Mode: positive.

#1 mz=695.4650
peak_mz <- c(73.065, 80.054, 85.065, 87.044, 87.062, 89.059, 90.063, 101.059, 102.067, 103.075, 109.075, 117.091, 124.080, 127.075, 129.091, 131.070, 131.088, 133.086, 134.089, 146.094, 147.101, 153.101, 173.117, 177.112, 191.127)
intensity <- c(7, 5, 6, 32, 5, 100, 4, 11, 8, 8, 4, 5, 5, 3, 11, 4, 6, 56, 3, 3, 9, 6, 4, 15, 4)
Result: Low-mass fragments fit 147.101 C7H15O3+, 129.091 C7H13O2+, 103.075 C5H11O2+, 101.059 C5H9O2+, 89.059 C4H9O2+, 87.044 C4H7O2+, 85.065 C5H9O+, 73.065 C4H9O+. Retention time: 20.6 min.

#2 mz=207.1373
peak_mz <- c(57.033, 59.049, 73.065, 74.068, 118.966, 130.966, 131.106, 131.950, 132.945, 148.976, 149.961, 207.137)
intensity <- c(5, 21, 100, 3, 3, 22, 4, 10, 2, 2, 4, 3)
assignment <- c("C3H5O+ (loss of C10H14O)", "C3H7O+ (loss of C10H12O)", "C4H9O+ (loss of C9H10O)", NA, NA, NA, NA, NA, NA, NA, NA, "precursor")
Result: Tentative composition C13H19O2+. Retention time: 20.6 min.

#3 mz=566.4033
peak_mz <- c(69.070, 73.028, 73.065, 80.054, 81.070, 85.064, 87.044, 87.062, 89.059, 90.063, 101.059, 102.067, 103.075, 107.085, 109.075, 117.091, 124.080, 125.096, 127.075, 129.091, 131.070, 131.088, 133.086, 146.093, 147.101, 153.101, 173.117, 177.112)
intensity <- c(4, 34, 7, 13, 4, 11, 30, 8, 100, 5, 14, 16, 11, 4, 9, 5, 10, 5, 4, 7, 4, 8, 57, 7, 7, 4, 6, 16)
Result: Ranked ion formulas (unconfirmed): C32H56NO7+ 0.61. If C32H56NO7+: assigned ions: 173.117 C9H17O3+, 147.101 C7H15O3+, 129.091 C7H13O2+, 127.075 C7H11O2+, 125.096 C8H13O+, 117.091 C6H13O2+, 107.085 C8H11+, 103.075 C5H11O2+, 101.059 C5H9O2+, 87.044 C4H7O2+, 85.064 C5H9O+, 81.070 C6H9+, 73.065 C4H9O+, 73.028 C3H5O2+. Retention time: 20.6 min.

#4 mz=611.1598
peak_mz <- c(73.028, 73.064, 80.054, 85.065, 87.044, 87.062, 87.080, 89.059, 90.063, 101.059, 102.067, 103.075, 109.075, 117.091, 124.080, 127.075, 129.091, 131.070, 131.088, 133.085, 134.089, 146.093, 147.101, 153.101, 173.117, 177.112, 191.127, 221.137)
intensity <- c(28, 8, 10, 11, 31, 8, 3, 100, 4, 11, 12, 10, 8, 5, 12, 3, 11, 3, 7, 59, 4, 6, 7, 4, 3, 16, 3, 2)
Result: Ranked ion formulas (unconfirmed): C27H31O16+ 0.40. Low-mass fragments fit 147.101 C7H15O3+, 129.091 C7H13O2+, 103.075 C5H11O2+, 101.059 C5H9O2+, 89.059 C4H9O2+, 87.044 C4H7O2+, 85.065 C5H9O+, 73.064 C4H9O+, 73.028 C3H5O2+. Retention time: 20.6 min.

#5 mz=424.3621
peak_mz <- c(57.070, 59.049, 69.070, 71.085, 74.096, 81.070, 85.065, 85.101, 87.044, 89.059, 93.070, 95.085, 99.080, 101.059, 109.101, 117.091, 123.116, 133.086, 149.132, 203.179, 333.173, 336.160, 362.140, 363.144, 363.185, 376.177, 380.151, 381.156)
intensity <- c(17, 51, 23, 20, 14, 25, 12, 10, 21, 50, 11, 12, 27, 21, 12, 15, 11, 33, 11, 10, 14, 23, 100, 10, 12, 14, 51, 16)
assignment <- c("C4H9+", "C3H7O+", "C5H9+", "C5H11+", NA, "C6H9+", "C5H9O+", "C6H13+", "C4H7O2+", NA, "C7H9+", "C7H11+", "C6H11O+", "C5H9O2+", "C8H13+", "C6H13O2+", "C9H15+", NA, "C11H17+", "C15H23+", NA, NA, NA, NA, NA, NA, NA, NA)
Result: Tentative composition C22H50NO6+. This spectrum alone may not be enough to confirm it. Retention time: 20.6 min.

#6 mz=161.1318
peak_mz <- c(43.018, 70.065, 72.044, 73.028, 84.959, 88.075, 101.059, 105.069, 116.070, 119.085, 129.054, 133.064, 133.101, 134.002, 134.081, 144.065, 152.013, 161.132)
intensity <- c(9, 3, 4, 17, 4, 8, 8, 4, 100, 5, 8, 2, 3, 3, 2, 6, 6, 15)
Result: Ion formula C12H17+; adduct and structure open. This ion alone may not settle the call. Some main peaks are unassigned, so the spectrum may be mixed. Retention time: 20.6 min.

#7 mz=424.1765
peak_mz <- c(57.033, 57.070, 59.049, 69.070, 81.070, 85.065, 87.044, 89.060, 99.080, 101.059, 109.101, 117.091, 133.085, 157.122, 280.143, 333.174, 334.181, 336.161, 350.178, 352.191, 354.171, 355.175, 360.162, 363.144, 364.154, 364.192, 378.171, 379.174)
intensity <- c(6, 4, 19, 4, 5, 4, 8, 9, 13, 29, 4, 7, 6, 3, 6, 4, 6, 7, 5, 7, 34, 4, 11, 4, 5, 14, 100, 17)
assignment <- c("C3H5O+", NA, "C3H7O+", "C5H9+", "C6H9+", NA, "C4H7O2+", NA, "C6H11O+", "C5H9O2+", NA, "C6H13O2+", NA, NA, "C17H18N3O+ (loss of C5H5FN2O2)", NA, NA, "C19H19FN5+ (loss of C3H4O3)", NA, "C20H23FN5+ (loss of C2O3)", "C19H21FN5O+ (loss of C3H2O2)", NA, "C21H19FN5+ (loss of CH2O2 + H2O)", NA, NA, NA, "C21H21FN5O+ (loss of CH2O2)", NA)
Result: C22H23FN5O3+; most likely C22H22FN5O3 as [M+H]+. No structure assigned. Retention time: 20.7 min.

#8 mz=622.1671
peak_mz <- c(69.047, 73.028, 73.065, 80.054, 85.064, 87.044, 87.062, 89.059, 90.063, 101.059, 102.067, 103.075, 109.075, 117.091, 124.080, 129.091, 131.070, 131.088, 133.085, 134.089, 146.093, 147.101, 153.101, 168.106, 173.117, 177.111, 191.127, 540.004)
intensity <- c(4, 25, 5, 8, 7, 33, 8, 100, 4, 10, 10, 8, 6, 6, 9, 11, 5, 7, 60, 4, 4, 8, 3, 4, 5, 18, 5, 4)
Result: Low-mass fragments fit 147.101 C7H15O3+, 129.091 C7H13O2+, 117.091 C6H13O2+, 103.075 C5H11O2+, 101.059 C5H9O2+, 89.059 C4H9O2+, 87.044 C4H7O2+, 85.064 C5H9O+, 73.065 C4H9O+, 73.028 C3H5O2+. Retention time: 20.7 min.

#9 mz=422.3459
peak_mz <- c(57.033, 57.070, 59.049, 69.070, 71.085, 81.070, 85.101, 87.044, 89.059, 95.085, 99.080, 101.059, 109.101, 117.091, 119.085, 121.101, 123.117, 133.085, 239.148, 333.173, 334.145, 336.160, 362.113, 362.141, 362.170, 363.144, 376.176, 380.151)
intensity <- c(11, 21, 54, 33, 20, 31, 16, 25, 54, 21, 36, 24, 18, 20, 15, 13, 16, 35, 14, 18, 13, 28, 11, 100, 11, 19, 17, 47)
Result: Low-mass fragments fit 123.117 C9H15+, 121.101 C9H13+, 119.085 C9H11+, 117.091 C6H13O2+, 109.101 C8H13+, 101.059 C5H9O2+, 99.080 C6H11O+, 95.085 C7H11+, 89.059 C4H9O2+, 87.044 C4H7O2+, 85.101 C6H13+, 81.070 C6H9+, 71.085 C5H11+, 69.070 C5H9+, 59.049 C3H7O+, 57.070 C4H9+, 57.033 C3H5O+. Retention time: 20.7 min.

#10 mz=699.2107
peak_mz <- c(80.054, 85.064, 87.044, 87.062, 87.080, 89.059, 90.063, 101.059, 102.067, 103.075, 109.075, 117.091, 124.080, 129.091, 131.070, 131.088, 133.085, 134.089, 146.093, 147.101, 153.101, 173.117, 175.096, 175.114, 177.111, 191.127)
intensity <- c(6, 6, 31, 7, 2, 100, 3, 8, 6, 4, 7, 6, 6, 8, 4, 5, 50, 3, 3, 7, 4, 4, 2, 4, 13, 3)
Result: Ranked ion formulas (unconfirmed): C31H39O18+ 0.89. The first would be C31H38O18 as [M+H]+. If C31H39O18+: peaks explained: 177.111 C8H17O4+, 173.117 C9H17O3+, 147.101 C7H15O3+, 129.091 C7H13O2+, 117.091 C6H13O2+, 103.075 C5H11O2+, 101.059 C5H9O2+, 89.059 C4H9O2+, 87.044 C4H7O2+, 85.064 C5H9O+. Retention time: 20.7 min.

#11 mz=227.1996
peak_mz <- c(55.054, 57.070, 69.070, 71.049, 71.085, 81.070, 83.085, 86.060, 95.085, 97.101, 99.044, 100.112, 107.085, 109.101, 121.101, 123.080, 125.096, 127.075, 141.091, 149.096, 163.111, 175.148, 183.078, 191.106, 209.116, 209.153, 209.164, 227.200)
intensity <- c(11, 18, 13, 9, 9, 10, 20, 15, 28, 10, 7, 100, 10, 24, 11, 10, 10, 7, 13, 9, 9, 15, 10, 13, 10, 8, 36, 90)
assignment <- c("C4H7+ (loss of C10H20O2)", "C4H9+ (loss of C10H18O2)", "C5H9+ (loss of C9H18O2)", "C4H7O+ (loss of C10H20O)", "C5H11+ (loss of C9H16O2)", "C6H9+ (loss of C8H18O2)", "C6H11+ (loss of C8H16O2)", NA, "C7H11+ (loss of C7H16O2)", "C7H13+ (loss of C7H14O2)", "C5H7O2+ (loss of C9H20)", NA, "C8H11+ (loss of C6H16O2)", "C8H13+ (loss of C6H14O2)", "C9H13+ (loss of C5H14O2)", "C8H11O+ (loss of C6H16O)", "C8H13O+ (loss of C6H14O)", "C7H11O2+ (loss of C7H16)", "C8H13O2+ (loss of C6H14)", NA, NA, "C13H19+ (loss of CH8O2)", NA, NA, NA, NA, NA, "precursor")
Result: C14H27O2+; most likely C14H26O2 as [M+H]+. No structure assigned. Retention time: 20.7 min.

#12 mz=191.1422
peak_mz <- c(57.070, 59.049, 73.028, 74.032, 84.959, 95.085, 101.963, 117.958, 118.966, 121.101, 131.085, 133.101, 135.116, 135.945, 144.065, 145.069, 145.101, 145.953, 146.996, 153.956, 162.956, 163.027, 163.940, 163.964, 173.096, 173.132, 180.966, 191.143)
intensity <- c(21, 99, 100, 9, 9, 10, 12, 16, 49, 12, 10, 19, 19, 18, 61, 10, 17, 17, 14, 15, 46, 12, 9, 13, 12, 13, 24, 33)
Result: Tentative composition C13H19O+. Some main peaks are unassigned, so the spectrum may be mixed. Retention time: 20.7 min.

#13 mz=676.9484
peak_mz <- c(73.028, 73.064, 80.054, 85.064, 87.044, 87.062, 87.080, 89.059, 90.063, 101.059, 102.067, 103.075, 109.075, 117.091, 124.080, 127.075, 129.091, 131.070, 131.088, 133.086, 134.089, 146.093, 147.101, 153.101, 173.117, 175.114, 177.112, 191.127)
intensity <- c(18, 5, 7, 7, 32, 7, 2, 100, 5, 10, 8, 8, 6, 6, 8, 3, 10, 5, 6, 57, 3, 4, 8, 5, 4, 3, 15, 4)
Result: Low-mass fragments fit 147.101 C7H15O3+, 131.070 C6H11O3+, 129.091 C7H13O2+, 117.091 C6H13O2+, 103.075 C5H11O2+, 101.059 C5H9O2+, 89.059 C4H9O2+, 87.044 C4H7O2+, 85.064 C5H9O+, 73.028 C3H5O2+. Retention time: 20.7 min.

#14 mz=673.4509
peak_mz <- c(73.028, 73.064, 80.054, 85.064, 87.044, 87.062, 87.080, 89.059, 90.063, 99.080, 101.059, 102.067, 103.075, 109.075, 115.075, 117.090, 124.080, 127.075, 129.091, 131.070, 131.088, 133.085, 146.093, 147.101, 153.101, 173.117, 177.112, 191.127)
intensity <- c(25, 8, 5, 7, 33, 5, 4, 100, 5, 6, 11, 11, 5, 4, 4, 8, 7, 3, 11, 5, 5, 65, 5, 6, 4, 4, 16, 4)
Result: Ranked ion formulas (unconfirmed): C36H65O11+ 0.29. Low-mass fragments fit 147.101 C7H15O3+, 131.070 C6H11O3+, 129.091 C7H13O2+, 117.090 C6H13O2+, 103.075 C5H11O2+, 101.059 C5H9O2+, 99.080 C6H11O+, 89.059 C4H9O2+, 87.044 C4H7O2+, 85.064 C5H9O+, 73.064 C4H9O+, 73.028 C3H5O2+. Retention time: 20.7 min.

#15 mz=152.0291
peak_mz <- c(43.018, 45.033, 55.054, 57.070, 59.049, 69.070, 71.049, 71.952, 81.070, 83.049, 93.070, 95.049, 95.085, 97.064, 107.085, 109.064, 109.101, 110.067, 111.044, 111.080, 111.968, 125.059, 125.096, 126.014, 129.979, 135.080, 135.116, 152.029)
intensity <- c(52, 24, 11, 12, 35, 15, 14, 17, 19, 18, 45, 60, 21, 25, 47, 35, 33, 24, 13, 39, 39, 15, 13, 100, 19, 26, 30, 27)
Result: Unassigned. Retention time: 20.7 min.

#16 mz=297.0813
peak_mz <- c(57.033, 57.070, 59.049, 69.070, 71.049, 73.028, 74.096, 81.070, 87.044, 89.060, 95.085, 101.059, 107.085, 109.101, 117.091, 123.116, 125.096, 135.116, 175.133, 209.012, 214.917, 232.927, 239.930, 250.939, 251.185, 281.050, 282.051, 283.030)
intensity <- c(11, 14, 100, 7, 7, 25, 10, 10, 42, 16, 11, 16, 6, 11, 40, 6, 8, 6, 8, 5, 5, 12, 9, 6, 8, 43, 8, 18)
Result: Low-mass fragments fit 101.059 C5H9O2+, 95.085 C7H11+, 89.060 C4H9O2+, 87.044 C4H7O2+, 81.070 C6H9+, 74.096 C4H12N+, 73.028 C3H5O2+, 71.049 C4H7O+, 69.070 C5H9+, 59.049 C3H7O+, 57.070 C4H9+, 57.033 C3H5O+. Retention time: 20.7 min.

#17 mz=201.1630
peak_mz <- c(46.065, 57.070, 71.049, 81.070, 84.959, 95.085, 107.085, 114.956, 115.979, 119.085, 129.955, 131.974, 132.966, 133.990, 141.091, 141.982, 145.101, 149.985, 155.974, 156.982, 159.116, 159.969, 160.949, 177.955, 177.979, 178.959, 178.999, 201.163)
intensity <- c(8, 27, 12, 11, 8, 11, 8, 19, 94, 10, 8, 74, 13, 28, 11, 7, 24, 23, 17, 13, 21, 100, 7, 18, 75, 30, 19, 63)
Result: Tentative composition C15H21+. Some main peaks are unassigned, so the spectrum may be mixed. Retention time: 20.7 min.

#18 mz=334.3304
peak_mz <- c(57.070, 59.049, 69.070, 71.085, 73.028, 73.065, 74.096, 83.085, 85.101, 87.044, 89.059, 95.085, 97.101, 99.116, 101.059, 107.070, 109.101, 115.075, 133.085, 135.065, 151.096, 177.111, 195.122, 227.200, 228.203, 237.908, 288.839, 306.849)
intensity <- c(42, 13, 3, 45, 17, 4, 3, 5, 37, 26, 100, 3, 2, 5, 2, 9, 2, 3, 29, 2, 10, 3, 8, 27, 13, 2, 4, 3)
assignment <- c("C4H9+", "C3H7O+", NA, "C5H11+", "C3H5O2+", "C4H9O+", NA, "C6H11+", "C6H13+", "C4H7O2+", NA, NA, NA, "C7H15+", NA, "C4H11O3+", NA, NA, NA, NA, NA, NA, NA, NA, NA, NA, NA, NA)
Result: C19H44NO3+; most likely C19H40O3 as [M+NH4]+. No structure assigned. Retention time: 20.7 min.
Possible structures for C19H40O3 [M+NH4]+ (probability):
  2-(2-pentadecoxyethoxy)ethanol, CCCCCCCCCCCCCCCOCCOCCO: 0.46
  something else: 0.54

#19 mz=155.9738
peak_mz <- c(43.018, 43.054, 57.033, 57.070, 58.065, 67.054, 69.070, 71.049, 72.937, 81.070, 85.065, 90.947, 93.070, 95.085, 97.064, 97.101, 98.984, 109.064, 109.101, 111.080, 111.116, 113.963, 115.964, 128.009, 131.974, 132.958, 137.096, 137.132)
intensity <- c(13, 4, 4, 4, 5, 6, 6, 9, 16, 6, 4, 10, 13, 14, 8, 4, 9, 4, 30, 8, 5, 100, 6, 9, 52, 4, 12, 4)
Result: Likely iron adduct ion: FeC4H6NO2+. Retention time: 20.7 min.

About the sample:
Sample origin: Archangium primigenium
Acquired on: Orbitrap Fusion
Run details: method: Orbitrap Fusion
Dataset: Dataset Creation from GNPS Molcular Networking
